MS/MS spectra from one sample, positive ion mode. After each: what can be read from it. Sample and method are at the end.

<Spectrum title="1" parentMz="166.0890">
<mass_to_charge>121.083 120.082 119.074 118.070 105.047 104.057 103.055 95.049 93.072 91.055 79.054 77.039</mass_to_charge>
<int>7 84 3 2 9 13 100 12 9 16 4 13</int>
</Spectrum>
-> [M+H]+ of C9H11NO2; a weak lead is Phenylalanine, NC(Cc1ccccc1)C(=O)O or something close to it. Estimated probability 0.53. Retention time: 0.7 min.
Candidates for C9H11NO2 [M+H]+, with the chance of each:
0.36 Phenylalanine, NC(Cc1ccccc1)C(=O)O
0.64 not listed
Peak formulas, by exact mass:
77.039: C6H5+ (loss of C3H7NO2)
79.054: C6H7+ (loss of C3H5NO2)
91.055: C7H7+ (loss of C2H5NO2)
95.049: C6H7O+ (loss of C3H5NO)
103.055: C8H7+ (loss of CH5NO2)
120.082: C8H10N+ (loss of CH2O2)

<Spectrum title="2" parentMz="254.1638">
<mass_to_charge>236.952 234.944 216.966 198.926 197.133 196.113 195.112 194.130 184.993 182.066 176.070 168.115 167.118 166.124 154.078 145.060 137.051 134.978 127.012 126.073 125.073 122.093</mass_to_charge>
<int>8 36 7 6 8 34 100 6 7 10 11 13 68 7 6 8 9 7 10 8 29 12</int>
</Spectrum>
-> Ion formula probably C11H20N5O2+. A better scan would help confirm this. Estimated probability 0.60. Retention time: 0.8 min.
Candidates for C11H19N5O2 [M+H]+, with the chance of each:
0.24 Verpacamide A, NC(N)=NCCCC1NC(=O)C2CCCN2C1=O
0.76 not listed
Peak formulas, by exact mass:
122.093: C3H12N3O2+ (loss of C8H8N2)
167.118: C9H15N2O+ (loss of C2H5N3O)
182.066: C6H8N5O2+ (loss of C5H12)
194.130: C10H16N3O+ (loss of CH4N2O)
195.112: C10H15N2O2+ (loss of CH5N3)

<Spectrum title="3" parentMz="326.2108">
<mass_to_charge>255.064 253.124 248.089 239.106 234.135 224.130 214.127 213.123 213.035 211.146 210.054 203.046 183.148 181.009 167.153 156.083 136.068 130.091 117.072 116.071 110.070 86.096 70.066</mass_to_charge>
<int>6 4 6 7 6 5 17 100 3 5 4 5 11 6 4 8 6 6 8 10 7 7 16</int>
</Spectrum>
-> Ion formula probably C16H28N3O4+. A better scan would help confirm this. Estimated probability 0.69. Retention time: 1.7 min.
Candidates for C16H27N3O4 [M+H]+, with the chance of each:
0.21 Ile-Pro-Pro, CCC(C)C(N)C(=O)N1CCCC1C(=O)N1CCCC1C(=O)O
0.19 Leu-Pro-Pro, CC(C)CC(N)C(=O)N1CCCC1C(=O)N1CCCC1C(=O)O
0.60 not listed
Peak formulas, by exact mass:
70.066: C4H8N+
86.096: C5H12N+
110.070: C5H8N3+
116.071: C5H10NO2+
167.153: C10H19N2+ (loss of C6H9NO4)
183.148: C10H19N2O+ (loss of C6H9NO3)
211.146: C11H19N2O2+ (loss of C5H9NO2)
213.123: C10H17N2O3+ (loss of C6H11NO)
224.130: C12H18NO3+ (loss of C4H10N2O)

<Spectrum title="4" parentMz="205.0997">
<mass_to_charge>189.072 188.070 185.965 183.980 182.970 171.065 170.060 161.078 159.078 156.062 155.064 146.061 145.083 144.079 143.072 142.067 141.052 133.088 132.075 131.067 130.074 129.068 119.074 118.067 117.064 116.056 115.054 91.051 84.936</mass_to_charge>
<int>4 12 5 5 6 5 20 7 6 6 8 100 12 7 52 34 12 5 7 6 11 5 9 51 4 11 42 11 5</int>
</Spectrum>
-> [M+H]+ of C11H12N2O2; best candidate, uncertain: Tryptophan, NC(Cc1c[nH]c2ccccc12)C(=O)O. A better scan would help confirm this. Estimated probability 0.67. Retention time: 1.7 min.
Candidates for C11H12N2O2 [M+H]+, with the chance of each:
0.67 Tryptophan, NC(Cc1c[nH]c2ccccc12)C(=O)O
0.33 not listed
Peak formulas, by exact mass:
91.051: C2H7N2O2+ (loss of C9H6)
115.054: C9H7+ (loss of C2H6N2O2)
117.064: C4H9N2O2+ (loss of C7H4)
118.067: C8H8N+ (loss of C3H5NO2)
129.068: C5H9N2O2+ (loss of C6H4)
142.067: C10H8N+ (loss of CH5NO2)
144.079: C10H10N+ (loss of CH3NO2)
146.061: C9H8NO+ (loss of C2H5NO)
170.060: C11H8NO+ (loss of H2O + NH3)
188.070: C11H10NO2+ (loss of NH3)

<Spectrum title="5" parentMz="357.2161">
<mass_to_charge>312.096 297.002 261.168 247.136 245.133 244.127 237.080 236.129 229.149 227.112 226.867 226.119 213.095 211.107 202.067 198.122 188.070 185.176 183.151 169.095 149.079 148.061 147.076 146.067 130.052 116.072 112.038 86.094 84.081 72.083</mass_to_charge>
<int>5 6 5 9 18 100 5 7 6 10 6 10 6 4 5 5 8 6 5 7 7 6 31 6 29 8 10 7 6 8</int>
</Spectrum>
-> Ion C16H29N4O5+, likely [M+H]+ of C16H28N4O5; structure open. A better scan would help confirm this. Estimated probability 0.92. Retention time: 1.7 min.
Candidates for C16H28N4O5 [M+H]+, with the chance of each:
0.11 Ile-Pro-Gln, CCC(C)C(N)C(=O)N1CCCC1C(=O)NC(CCC(N)=O)C(=O)O
0.07 Leu-Pro-Gln, CC(C)CC(N)C(=O)N1CCCC1C(=O)NC(CCC(N)=O)C(=O)O
0.82 not listed
Peak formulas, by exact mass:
72.083: C4H10N+
84.081: C5H10N+
116.072: C5H10NO2+
147.076: C5H11N2O3+
148.061: C5H10NO4+
183.151: C10H19N2O+ (loss of C6H10N2O4)
185.176: C9H21N4+ (loss of C7H8O5)
188.070: C11H10NO2+ (loss of C5H19N3O3)
198.122: C9H16N3O2+ (loss of C7H13NO3)
226.119: C10H16N3O3+ (loss of C6H13NO2)
227.112: C9H15N4O3+ (loss of C7H14O2)
236.129: C13H18NO3+ (loss of C3H11N3O2)
244.127: C10H18N3O4+ (loss of C6H11NO)

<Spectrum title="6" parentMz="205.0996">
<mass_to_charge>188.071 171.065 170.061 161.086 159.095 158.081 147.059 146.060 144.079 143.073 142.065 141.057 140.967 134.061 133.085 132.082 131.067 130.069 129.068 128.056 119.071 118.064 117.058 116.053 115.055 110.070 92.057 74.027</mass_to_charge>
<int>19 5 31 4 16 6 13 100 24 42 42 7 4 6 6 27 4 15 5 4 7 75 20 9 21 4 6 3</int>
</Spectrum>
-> Likely Tryptophan, NC(Cc1c[nH]c2ccccc12)C(=O)O (C11H12N2O2, [M+H]+). Likely class: Indoles and derivatives. Estimated probability 0.71. Retention time: 1.7 min.
Candidates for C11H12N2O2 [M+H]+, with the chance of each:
0.71 Tryptophan, NC(Cc1c[nH]c2ccccc12)C(=O)O
0.29 not listed
Peak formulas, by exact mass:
115.055: C9H7+ (loss of C2H6N2O2)
118.064: C8H8N+ (loss of C3H5NO2)
129.068: C5H9N2O2+ (loss of C6H4)
132.082: C9H10N+ (loss of C2H3NO2)
134.061: C8H8NO+ (loss of C3H5NO)
142.065: C10H8N+ (loss of CH5NO2)
144.079: C10H10N+ (loss of CH3NO2)
146.060: C9H8NO+ (loss of C2H5NO)
170.061: C11H8NO+ (loss of H2O + NH3)
188.071: C11H10NO2+ (loss of NH3)

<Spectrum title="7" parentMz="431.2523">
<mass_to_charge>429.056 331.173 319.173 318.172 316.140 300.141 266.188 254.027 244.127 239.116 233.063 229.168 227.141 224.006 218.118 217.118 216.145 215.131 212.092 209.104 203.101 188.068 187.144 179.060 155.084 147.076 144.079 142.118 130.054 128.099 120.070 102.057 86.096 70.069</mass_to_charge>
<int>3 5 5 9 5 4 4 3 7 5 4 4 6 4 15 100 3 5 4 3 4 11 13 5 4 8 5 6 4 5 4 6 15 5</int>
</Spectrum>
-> Ion formula probably C24H35N2O5+. A better scan would help confirm this. Estimated probability 0.76. Retention time: 1.7 min.
Peak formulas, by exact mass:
86.096: C5H12N+
102.057: C4H8NO2+
147.076: C5H11N2O3+
179.060: C12H7N2+
187.144: C9H19N2O2+
212.092: C10H14NO4+
217.118: C9H17N2O4+
239.116: C15H15N2O+ (loss of C9H20O4)
318.172: C18H24NO4+ (loss of C6H11NO)
331.173: C23H23O2+ (loss of CH12N2O3)

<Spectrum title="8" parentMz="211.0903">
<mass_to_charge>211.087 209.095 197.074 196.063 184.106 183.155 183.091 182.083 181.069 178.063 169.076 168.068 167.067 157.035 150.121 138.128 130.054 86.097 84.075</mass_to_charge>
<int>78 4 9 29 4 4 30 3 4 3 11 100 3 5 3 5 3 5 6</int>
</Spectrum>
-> Likely Pyocyanin, C[n+]1c2ccccc2nc2c([O-])cccc21 (C13H10N2O, [M+H]+). Estimated probability 0.87. Retention time: 1.7 min.
Candidates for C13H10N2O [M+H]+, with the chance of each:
0.87 Pyocyanin, C[n+]1c2ccccc2nc2c([O-])cccc21
0.13 not listed
Peak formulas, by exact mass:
169.076: C11H9N2+ (loss of C2H2O)
183.091: C12H11N2+ (loss of CO)
211.087: precursor

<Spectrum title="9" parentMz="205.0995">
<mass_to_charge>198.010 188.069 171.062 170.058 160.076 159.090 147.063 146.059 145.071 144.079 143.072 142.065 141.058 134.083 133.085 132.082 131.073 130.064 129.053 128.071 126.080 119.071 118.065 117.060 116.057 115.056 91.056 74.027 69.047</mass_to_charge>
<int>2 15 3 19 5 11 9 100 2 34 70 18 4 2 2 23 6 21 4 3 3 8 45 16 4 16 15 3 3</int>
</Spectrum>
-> Likely Tryptophan, NC(Cc1c[nH]c2ccccc12)C(=O)O (C11H12N2O2, [M+H]+). Likely class: Indoles and derivatives. Estimated probability 0.71. Retention time: 1.7 min.
Candidates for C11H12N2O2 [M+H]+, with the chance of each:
0.71 Tryptophan, NC(Cc1c[nH]c2ccccc12)C(=O)O
0.29 not listed
Peak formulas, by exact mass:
91.056: C7H7+ (loss of C4H6N2O2)
115.056: C9H7+ (loss of C2H6N2O2)
118.065: C8H8N+ (loss of C3H5NO2)
130.064: C9H8N+ indolylmethyl (quinolinium)
132.082: C9H10N+ (loss of C2H3NO2)
142.065: C10H8N+ (loss of CH5NO2)
146.059: C9H8NO+ (loss of C2H5NO)
159.090: C10H11N2+ tryptophan immonium
160.076: C10H10NO+ (loss of CH3NO)
170.058: C11H8NO+ (loss of H2O + NH3)
188.069: C11H10NO2+ (loss of NH3)

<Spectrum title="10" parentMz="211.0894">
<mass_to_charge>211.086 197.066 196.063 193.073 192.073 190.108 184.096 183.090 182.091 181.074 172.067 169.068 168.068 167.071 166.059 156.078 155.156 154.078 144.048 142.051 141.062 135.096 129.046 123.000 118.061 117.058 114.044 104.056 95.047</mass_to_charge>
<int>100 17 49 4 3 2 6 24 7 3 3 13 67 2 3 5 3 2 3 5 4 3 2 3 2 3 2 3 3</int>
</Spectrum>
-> Ion formula probably C13H11N2O+. A better scan would help confirm this. Estimated probability 0.68. Retention time: 1.7 min.
Candidates, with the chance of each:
0.48 Pyocyanin, C[n+]1c2ccccc2nc2c([O-])cccc21 as [M+H]+
0.06 C[n+]1c2ccccc2nc2cc(O)ccc21 as [M]+
0.46 not listed
Peak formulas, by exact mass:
183.090: C12H11N2+ (loss of CO)
211.086: precursor

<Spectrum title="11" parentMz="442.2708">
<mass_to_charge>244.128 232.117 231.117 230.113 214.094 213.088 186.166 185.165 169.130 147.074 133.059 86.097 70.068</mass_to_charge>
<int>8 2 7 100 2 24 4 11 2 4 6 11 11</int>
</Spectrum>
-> Ion C20H36N5O6+, likely [M+H]+ of C20H35N5O6; structure open. Estimated probability 0.86. Retention time: 1.8 min.
Candidates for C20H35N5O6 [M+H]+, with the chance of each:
0.06 CCC(C)C(N)C(=O)NC(C(=O)N1CCCC1C(=O)NC(CC(N)=O)C(=O)O)C(C)C (in silico)
0.04 CC(C)CC(N)C(=O)NC(C(=O)N1CCCC1C(=O)NC(CC(N)=O)C(=O)O)C(C)C (in silico)
0.90 not listed
Peak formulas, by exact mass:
86.097: C5H12N+
185.165: C10H21N2O+
213.088: C9H13N2O4+
230.113: C9H16N3O4+
244.128: C10H18N3O4+ (loss of C10H18N2O2)

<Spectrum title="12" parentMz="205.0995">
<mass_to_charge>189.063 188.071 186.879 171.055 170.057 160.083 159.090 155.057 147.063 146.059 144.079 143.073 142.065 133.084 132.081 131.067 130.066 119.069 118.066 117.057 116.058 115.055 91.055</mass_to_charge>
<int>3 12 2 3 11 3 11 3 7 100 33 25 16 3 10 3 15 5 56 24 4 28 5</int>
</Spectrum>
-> Likely Tryptophan, NC(Cc1c[nH]c2ccccc12)C(=O)O (C11H12N2O2, [M+H]+). Estimated probability 0.71. Retention time: 1.8 min.
Candidates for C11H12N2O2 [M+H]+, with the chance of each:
0.71 Tryptophan, NC(Cc1c[nH]c2ccccc12)C(=O)O
0.29 not listed
Peak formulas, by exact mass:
91.055: C7H7+ (loss of C4H6N2O2)
115.055: C9H7+ (loss of C2H6N2O2)
118.066: C8H8N+ (loss of C3H5NO2)
130.066: C9H8N+ indolylmethyl (quinolinium)
132.081: C9H10N+ (loss of C2H3NO2)
142.065: C10H8N+ (loss of CH5NO2)
144.079: C10H10N+ (loss of CH3NO2)
146.059: C9H8NO+ (loss of C2H5NO)
159.090: C10H11N2+ tryptophan immonium
188.071: C11H10NO2+ (loss of NH3)

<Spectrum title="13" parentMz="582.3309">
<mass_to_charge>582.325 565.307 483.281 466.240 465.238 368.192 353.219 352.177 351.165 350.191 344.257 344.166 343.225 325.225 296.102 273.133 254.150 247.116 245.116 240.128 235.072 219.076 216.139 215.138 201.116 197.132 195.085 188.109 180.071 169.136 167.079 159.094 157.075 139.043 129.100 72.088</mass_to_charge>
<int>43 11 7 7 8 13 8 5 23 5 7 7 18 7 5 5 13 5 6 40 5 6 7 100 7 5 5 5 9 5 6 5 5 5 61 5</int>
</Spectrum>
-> Ion C26H44N7O8+, likely [M+H]+ of C26H43N7O8; structure open. Likely class: Polypeptides. A better scan would help confirm this. Estimated probability 0.90. Retention time: 1.8 min.
Candidates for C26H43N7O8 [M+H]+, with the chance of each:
0.14 CC(C)C(NC(=O)C1CCCN1C(=O)C(CCCCN)NC(=O)C(CCC(N)=O)NC(=O)C1CCC(=O)N1)C(=O)O (in silico)
0.86 not listed
Peak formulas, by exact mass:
157.075: C10H9N2+
197.132: C15H17+
215.138: C10H19N2O3+
219.076: C11H11N2O3+
240.128: C6H18N5O5+
254.150: C12H20N3O3+
352.177: C18H26NO6+
465.238: C22H33N4O7+ (loss of C4H11N3O)
483.281: C23H39N4O7+ (loss of C3H5N3O)
582.325: precursor

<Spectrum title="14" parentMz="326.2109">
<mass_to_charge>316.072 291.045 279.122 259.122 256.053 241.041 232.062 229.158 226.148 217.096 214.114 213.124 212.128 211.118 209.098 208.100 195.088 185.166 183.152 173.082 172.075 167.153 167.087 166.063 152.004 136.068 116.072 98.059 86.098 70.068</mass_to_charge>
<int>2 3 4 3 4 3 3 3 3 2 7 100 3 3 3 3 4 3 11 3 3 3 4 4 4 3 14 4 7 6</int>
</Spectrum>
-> [M+H]+ of C16H27N3O4; a weak lead is Ile-Pro-Pro, CCC(C)C(N)C(=O)N1CCCC1C(=O)N1CCCC1C(=O)O or something close to it. Likely class: Polypeptides. Estimated probability 0.50. Retention time: 1.8 min.
Candidates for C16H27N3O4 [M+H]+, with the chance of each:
0.30 Leu-Pro-Pro, CC(C)CC(N)C(=O)N1CCCC1C(=O)N1CCCC1C(=O)O
0.30 Ile-Pro-Pro, CCC(C)C(N)C(=O)N1CCCC1C(=O)N1CCCC1C(=O)O
0.40 not listed
Peak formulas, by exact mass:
98.059: C5H8NO+
116.072: C5H10NO2+
213.124: C10H17N2O3+ (loss of C6H11NO)

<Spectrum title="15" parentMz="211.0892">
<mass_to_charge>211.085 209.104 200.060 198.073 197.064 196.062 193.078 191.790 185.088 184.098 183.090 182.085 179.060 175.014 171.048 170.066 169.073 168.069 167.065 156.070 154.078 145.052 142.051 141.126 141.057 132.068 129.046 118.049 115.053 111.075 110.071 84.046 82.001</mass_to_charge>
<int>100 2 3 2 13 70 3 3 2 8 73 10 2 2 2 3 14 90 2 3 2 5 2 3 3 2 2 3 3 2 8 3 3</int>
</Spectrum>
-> Likely Pyocyanin, C[n+]1c2ccccc2nc2c([O-])cccc21 (C13H10N2O, [M+H]+). Likely class: Diazanaphthalenes. Estimated probability 0.89. Retention time: 1.9 min.
Candidates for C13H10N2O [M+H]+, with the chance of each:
0.89 Pyocyanin, C[n+]1c2ccccc2nc2c([O-])cccc21
0.11 not listed
Peak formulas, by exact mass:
183.090: C12H11N2+ (loss of CO)
211.085: precursor

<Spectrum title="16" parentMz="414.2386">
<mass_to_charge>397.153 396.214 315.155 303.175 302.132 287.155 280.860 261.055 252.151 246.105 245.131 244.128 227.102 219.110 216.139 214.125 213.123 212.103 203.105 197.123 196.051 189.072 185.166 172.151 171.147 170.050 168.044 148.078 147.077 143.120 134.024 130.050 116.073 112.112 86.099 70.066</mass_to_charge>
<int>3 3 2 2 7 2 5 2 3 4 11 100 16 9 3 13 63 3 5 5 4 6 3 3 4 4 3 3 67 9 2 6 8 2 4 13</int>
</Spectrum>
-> Ion C18H32N5O6+, likely [M+H]+ of C18H31N5O6; structure open. A better scan would help confirm this. Estimated probability 0.77. Retention time: 1.9 min.
Peak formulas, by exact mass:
70.066: C4H8N+
130.050: C5H8NO3+
147.077: C5H11N2O3+
197.123: C5H17N4O4+
203.105: C13H15O2+
213.123: C10H17N2O3+
227.102: C10H15N2O4+ (loss of C8H17N3O2)
302.132: C12H20N3O6+ (loss of C6H12N2)

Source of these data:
Source: Pseudomonas aeruginosa
Instrument: microTOF LC
Preparation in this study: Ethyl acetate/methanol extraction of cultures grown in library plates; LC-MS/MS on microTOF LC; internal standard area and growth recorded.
Strain: PA14
Extract: ethyl acetate/methanol
Genotype: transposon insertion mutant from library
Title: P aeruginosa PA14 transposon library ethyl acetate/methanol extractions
